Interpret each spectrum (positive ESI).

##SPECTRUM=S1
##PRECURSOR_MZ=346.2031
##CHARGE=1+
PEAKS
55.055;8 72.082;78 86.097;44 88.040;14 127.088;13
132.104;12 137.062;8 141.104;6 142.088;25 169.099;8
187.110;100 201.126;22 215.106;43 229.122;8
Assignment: Low-mass fragments fit 88.040 C3H6NO2+, 86.097 C5H12N+, 72.082 C4H10N+, 55.055 C4H7+. Commonly read as 86.097 (leucine or isoleucine immonium), though other structures fit. Retention time: 230 s.

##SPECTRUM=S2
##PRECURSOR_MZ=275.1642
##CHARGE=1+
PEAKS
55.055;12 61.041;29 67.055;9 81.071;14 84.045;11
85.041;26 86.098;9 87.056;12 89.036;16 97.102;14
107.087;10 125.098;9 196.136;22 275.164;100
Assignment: Low-mass fragments fit 107.087 C8H11+, 97.102 C7H13+, 87.056 C3H7N2O+, 86.098 C5H12N+, 85.041 C3H5N2O+, 84.045 C4H6NO+, 81.071 C6H9+, 67.055 C5H7+, 55.055 C4H7+. Commonly read as 86.098 (leucine or isoleucine immonium), 84.045 (glutamate or glutamine fragment), though other structures fit. Retention time: 226 s.

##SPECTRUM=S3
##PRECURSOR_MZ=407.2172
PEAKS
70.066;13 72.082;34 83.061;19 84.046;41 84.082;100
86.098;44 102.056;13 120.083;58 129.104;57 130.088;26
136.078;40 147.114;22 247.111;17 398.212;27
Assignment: Low-mass fragments fit 86.098 C5H12N+, 84.082 C5H10N+, 84.046 C4H6NO+, 83.061 C4H7N2+, 72.082 C4H10N+, 70.066 C4H8N+. Commonly read as 86.098 (leucine or isoleucine immonium), 84.082 (lysine or pipecolate immonium), 84.046 (glutamate or glutamine fragment), though other structures fit. Retention time: 225 s.

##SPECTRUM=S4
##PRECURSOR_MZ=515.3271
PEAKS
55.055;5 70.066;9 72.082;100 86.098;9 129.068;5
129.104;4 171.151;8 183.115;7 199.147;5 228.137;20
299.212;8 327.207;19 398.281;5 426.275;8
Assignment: Low-mass fragments fit 86.098 C5H12N+, 72.082 C4H10N+, 70.066 C4H8N+, 55.055 C4H7+. Retention time: 228 s.

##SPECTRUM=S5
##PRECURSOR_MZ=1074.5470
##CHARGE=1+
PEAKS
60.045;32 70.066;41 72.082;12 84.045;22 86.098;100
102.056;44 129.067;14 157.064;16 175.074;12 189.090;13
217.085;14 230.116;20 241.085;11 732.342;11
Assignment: Low-mass fragments fit 86.098 C5H12N+, 84.045 C4H6NO+, 72.082 C4H10N+, 70.066 C4H8N+, 60.045 C2H6NO+. Commonly read as 86.098 (leucine or isoleucine immonium), 84.045 (glutamate or glutamine fragment), 70.066 (proline immonium), though other structures fit. Retention time: 232 s.

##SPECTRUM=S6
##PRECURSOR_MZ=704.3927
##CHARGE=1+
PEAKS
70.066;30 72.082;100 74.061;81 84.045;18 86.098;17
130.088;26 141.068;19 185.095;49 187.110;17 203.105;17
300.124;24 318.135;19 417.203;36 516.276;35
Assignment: Low-mass fragments fit 86.098 C5H12N+, 84.045 C4H6NO+, 74.061 C3H8NO+, 72.082 C4H10N+, 70.066 C4H8N+. Commonly read as 86.098 (leucine or isoleucine immonium), 84.045 (glutamate or glutamine fragment), 70.066 (proline immonium), though other structures fit. Retention time: 231 s.

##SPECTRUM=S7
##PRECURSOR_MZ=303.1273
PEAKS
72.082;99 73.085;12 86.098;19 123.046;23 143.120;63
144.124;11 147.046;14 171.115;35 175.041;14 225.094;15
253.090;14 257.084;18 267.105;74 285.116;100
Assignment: Neutral losses: H2O to 285.116, 2 H2O to 267.105, C2H6O to 257.084. Low-mass fragments fit 86.098 C5H12N+, 72.082 C4H10N+. Commonly read as 86.098 (leucine or isoleucine immonium), though other structures fit. Retention time: 229 s.

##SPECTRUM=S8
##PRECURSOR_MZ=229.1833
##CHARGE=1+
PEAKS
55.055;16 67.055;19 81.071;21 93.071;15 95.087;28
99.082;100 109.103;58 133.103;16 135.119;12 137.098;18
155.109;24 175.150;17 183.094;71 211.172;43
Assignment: Neutral losses: H2O to 211.172, 3 H2O to 175.150. Retention time: 225 s.

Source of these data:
Organism or sample type: Mus musculus
Instrument: Q Exactive
Title: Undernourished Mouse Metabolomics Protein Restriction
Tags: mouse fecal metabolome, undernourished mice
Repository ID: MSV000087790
